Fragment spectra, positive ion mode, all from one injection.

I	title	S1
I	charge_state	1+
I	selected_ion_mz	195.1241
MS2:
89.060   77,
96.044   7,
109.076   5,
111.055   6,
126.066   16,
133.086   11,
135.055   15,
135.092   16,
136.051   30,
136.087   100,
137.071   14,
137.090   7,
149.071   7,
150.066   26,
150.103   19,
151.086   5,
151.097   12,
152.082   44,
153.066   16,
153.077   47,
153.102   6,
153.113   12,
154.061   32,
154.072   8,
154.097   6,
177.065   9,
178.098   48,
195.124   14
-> Tentative composition C9H15N4O+. Another ion of the same compound would help confirm this. Confidence 0.87. Elutes at 5.9 min.
Fragment ions: 195.124: C9H15N4O+ (precursor); 178.098: C9H12N3O+ (loss of NH3); 154.097: C7H12N3O+ (loss of C2H3N); 153.113: C7H13N4+ (loss of C2H2O); 153.102: C8H13N2O+ (loss of CH2N2); 153.077: C6H9N4O+ (loss of C3H6); 152.082: C7H10N3O+ (loss of C2H5N); 151.097: C7H11N4+ (loss of C2H4O); 151.086: C8H11N2O+ (loss of CH4N2); 150.103: C8H12N3+ (loss of CH3NO); 150.066: C7H8N3O+ (loss of C2H7N); 149.071: C8H9N2O+ (loss of CH6N2); 137.071: C7H9N2O+ (loss of C2H6N2); 136.087: C7H10N3+ (loss of C2H5NO); 136.051: C6H6N3O+ (loss of C3H9N); 135.092: C8H11N2+ (loss of CH4N2O); 135.055: C7H7N2O+ (loss of C2H8N2); 126.066: C5H8N3O+ (loss of C4H7N); 111.055: C5H7N2O+ (loss of C4H8N2); 109.076: C6H9N2+ (loss of C3H6N2O); 96.044: C5H6NO+ (loss of C4H9N3)

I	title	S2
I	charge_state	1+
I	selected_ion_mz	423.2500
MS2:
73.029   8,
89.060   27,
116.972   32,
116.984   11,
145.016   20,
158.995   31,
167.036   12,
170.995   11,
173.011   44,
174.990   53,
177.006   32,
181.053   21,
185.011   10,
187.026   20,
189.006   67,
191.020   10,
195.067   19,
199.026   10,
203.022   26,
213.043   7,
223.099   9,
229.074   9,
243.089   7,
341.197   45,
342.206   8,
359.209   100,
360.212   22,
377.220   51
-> No formula scored well. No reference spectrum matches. Elutes at 5.9 min.

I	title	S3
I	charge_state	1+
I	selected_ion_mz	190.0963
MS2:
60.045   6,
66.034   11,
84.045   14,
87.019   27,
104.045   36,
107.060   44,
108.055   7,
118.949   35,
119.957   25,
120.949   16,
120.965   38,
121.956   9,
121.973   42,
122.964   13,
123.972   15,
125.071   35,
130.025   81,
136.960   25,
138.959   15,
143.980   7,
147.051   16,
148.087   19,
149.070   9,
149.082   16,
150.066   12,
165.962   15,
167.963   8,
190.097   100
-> Tentative composition C10H12N3O+. This spectrum alone may not be enough to confirm it. Some main peaks are unassigned, so the spectrum may be mixed. Elutes at 5.9 min.

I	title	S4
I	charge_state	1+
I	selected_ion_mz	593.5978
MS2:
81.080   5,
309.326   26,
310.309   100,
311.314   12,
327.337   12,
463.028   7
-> Likely CCCCCCCCCCCCCCCCCC(=O)NCCNC(=O)CCCCCCCCCCCCCCCCC or a close isomer (C38H76N2O2, [M+H]+). Class: Fatty Acyls. Confidence 0.75. Elutes at 6.0 min.
Fragment ions: 327.337: C20H43N2O+; 310.309: C20H40NO+; 309.326: C20H41N2+
Possible structures for C38H76N2O2 [M+H]+ (probability): CCCCCCCCCCCCCCCCCC(=O)NCCNC(=O)CCCCCCCCCCCCCCCCC, p=0.75; none of these, p=0.25

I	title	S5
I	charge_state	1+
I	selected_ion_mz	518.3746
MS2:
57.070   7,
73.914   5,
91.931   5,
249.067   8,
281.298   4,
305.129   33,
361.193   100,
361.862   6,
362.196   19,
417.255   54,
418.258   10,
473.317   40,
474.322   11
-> Losses from the precursor: C2H7N to 473.317. No formula scored well. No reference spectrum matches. Elutes at 6.0 min.

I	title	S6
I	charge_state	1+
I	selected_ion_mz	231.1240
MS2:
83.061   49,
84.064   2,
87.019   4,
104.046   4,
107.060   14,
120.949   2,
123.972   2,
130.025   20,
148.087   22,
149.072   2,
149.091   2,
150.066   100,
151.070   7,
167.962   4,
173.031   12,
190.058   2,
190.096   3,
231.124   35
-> Tentative composition C12H15N4O+. Another ion of the same compound would help confirm this. Confidence 0.70. Elutes at 6.0 min.
Fragment ions: 231.124: C12H15N4O+ (precursor); 150.066: C7H8N3O+ (loss of C5H7N); 148.087: C8H10N3+ (loss of C4H5NO); 107.060: C6H7N2+ (loss of C6H8N2O); 83.061: C4H7N2+ (loss of C8H8N2O)

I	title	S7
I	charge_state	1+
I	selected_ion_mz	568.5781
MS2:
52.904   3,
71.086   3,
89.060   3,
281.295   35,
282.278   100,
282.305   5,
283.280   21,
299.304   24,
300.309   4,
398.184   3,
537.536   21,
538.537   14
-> Tentatively N-[2-(hexadecanoylamino)ethyl]heptadecanamide, CCCCCCCCCCCCCCCCC(=O)NCCNC(=O)CCCCCCCCCCCCCCC or a related isomer (C35H70N2O2, [M+NH4]+). Confidence 0.60. Elutes at 6.0 min.
Fragment ions: 537.536: C34H69N2O2+ (loss of CH5N); 282.278: C18H36NO+; 281.295: C18H37N2+
Possible structures for C35H70N2O2 [M+NH4]+ (probability): N-[2-(hexadecanoylamino)ethyl]heptadecanamide, CCCCCCCCCCCCCCCCC(=O)NCCNC(=O)CCCCCCCCCCCCCCC, p=0.60; none of these, p=0.40

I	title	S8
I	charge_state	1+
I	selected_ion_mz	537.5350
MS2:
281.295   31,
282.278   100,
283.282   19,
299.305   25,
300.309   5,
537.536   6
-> Tentatively N-[2-(hexadecanoylamino)ethyl]hexadecanamide, CCCCCCCCCCCCCCCC(=O)NCCNC(=O)CCCCCCCCCCCCCCC or a related isomer (C34H68N2O2, [M+H]+). Class: Fatty Acyls. Confidence 0.68. Elutes at 6.0 min.
Fragment ions: 537.536: C34H69N2O2+ (precursor); 299.305: C18H39N2O+; 282.278: C18H36NO+; 281.295: C18H37N2+
Possible structures for C34H68N2O2 [M+H]+ (probability): N-[2-(hexadecanoylamino)ethyl]hexadecanamide, CCCCCCCCCCCCCCCC(=O)NCCNC(=O)CCCCCCCCCCCCCCC, p=0.68; none of these, p=0.32

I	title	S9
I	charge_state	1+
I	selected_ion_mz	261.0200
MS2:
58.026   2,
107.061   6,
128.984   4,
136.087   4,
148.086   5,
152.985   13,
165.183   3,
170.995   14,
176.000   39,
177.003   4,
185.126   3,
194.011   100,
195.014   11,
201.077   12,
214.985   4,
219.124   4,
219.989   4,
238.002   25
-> Ranked ion formulas (unconfirmed): C8H10ClN4O2S+ (score 0.38, explains 57%). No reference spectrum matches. Elutes at 6.0 min.

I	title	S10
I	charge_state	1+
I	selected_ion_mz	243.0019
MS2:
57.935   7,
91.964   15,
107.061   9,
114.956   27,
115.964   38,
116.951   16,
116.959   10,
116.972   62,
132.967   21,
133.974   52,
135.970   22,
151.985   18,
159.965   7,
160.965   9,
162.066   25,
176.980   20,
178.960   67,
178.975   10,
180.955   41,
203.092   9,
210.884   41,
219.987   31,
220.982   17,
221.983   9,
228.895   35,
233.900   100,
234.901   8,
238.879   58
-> Likely inorganic or metal-containing ion. Confidence 0.80. Elutes at 6.0 min.

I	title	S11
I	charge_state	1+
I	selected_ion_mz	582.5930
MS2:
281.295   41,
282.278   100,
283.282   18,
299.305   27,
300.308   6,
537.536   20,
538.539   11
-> Likely N-[2-(hexadecanoylamino)ethyl]octadecanamide, CCCCCCCCCCCCCCCCCC(=O)NCCNC(=O)CCCCCCCCCCCCCCC or a close isomer (C36H72N2O2, [M+NH4]+). Confidence 0.72. Elutes at 6.1 min.
Fragment ions: 537.536: C34H69N2O2+ (loss of C2H7N); 299.305: C18H39N2O+; 282.278: C18H36NO+; 281.295: C18H37N2+
Possible structures for C36H72N2O2 [M+NH4]+ (probability): N-[2-(hexadecanoylamino)ethyl]octadecanamide, CCCCCCCCCCCCCCCCCC(=O)NCCNC(=O)CCCCCCCCCCCCCCC, p=0.72; none of these, p=0.28

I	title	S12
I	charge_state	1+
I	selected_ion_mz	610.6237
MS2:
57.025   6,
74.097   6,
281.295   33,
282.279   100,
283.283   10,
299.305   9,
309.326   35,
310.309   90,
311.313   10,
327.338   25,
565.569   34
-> Tentative composition C38H80N3O2+. Another ion of the same compound would help confirm this. Confidence 0.51. Elutes at 6.1 min.
Fragment ions: 565.569: C36H73N2O2+ (loss of C2H7N); 327.338: C20H43N2O+; 310.309: C20H40NO+; 309.326: C20H41N2+; 299.305: C18H39N2O+; 282.279: C18H36NO+; 281.295: C18H37N2+; 74.097: C4H12N+

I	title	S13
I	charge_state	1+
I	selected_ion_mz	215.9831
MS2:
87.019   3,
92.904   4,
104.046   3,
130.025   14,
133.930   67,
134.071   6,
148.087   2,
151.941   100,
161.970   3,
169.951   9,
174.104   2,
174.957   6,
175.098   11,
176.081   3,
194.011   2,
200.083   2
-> Likely inorganic or metal-containing ion. Confidence 0.80. Elutes at 6.1 min.

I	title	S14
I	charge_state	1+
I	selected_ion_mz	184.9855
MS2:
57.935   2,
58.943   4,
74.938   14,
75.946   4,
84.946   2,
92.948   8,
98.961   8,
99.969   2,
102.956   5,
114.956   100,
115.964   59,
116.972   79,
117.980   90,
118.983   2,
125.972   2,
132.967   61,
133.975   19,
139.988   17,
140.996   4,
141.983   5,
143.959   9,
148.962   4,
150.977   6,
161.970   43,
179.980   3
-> Likely inorganic or metal-containing ion. Confidence 0.80. Elutes at 6.1 min.

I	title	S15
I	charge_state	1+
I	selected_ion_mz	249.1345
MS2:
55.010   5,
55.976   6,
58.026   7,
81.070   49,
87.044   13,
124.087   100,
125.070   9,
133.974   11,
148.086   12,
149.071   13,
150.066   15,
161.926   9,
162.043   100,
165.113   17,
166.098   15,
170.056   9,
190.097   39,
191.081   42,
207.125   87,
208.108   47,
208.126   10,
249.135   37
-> Losses from the precursor: C2H2O to 207.125. Ranked ion formulas (unconfirmed): C12H17N4O2+ (score 0.53, explains 82%). If C12H17N4O2+: fragment formulas: 208.108 C10H14N3O2+, 207.125 C10H15N4O+, 191.081 C10H11N2O2+, 190.097 C10H12N3O+, 166.098 C8H12N3O+, 165.113 C8H13N4+, 150.066 C7H8N3O+, 149.071 C8H9N2O+, 148.086 C8H10N3+, 125.070 C6H9N2O+, 124.087 C6H10N3+, 87.044 C4H7O2+, 81.070 C6H9+. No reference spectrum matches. Elutes at 6.1 min.

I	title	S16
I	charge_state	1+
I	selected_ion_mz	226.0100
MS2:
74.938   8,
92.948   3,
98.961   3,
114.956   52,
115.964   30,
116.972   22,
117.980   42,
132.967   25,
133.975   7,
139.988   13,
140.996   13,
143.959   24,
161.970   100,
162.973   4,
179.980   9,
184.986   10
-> Likely inorganic or metal-containing ion. Confidence 0.80. Elutes at 6.2 min.

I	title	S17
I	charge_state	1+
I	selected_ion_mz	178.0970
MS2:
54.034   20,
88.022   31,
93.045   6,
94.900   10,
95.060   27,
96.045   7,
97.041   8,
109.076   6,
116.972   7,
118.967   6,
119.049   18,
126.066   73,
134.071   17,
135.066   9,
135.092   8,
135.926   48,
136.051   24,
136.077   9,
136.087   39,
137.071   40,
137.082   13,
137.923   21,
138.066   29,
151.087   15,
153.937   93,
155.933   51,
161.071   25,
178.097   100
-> Ion formula C9H12N3O+; adduct and structure open. Confidence 0.92. Elutes at 6.2 min.
Fragment ions: 178.097: C9H12N3O+ (precursor); 161.071: C9H9N2O+ (loss of NH3); 151.087: C8H11N2O+ (loss of HCN); 138.066: C6H8N3O+ (loss of C3H4); 137.071: C7H9N2O+ (loss of C2H3N); 136.087: C7H10N3+ (loss of C2H2O); 136.077: C8H10NO+ (loss of CH2N2); 136.051: C6H6N3O+ (loss of C3H6); 135.092: C8H11N2+ (loss of HNCO); 134.071: C7H8N3+ (loss of C2H4O); 126.066: C5H8N3O+ (loss of C4H4); 119.049: C8H7O+ (loss of CH5N3); 109.076: C6H9N2+ (loss of C3H3NO); 97.041: C4H5N2O+ (loss of C5H7N); 96.045: C5H6NO+ (loss of C4H6N2); 95.060: C5H7N2+ (loss of C4H5NO); 93.045: C5H5N2+ (loss of C4H7NO); 54.034: C3H4N+ (loss of C6H8N2O)

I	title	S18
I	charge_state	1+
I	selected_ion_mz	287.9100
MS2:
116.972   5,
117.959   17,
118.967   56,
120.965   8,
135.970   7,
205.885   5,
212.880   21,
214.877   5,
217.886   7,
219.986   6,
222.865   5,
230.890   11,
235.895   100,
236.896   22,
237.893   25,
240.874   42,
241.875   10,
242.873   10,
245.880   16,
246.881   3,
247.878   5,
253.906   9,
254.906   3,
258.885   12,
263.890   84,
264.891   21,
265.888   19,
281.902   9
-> Likely inorganic or metal-containing ion. Confidence 0.80. Elutes at 6.2 min.

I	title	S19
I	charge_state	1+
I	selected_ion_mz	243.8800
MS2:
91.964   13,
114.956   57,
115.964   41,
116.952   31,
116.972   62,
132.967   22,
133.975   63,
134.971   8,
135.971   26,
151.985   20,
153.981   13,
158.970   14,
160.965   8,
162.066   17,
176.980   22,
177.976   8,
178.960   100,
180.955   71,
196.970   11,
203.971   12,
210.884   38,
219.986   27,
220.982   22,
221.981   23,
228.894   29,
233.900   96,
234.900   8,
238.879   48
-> Likely inorganic or metal-containing ion. Confidence 0.80. Elutes at 6.2 min.

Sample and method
Instrument: Q Exactive
Sample metadata: run type: blank
Project: ONR MouseStudy
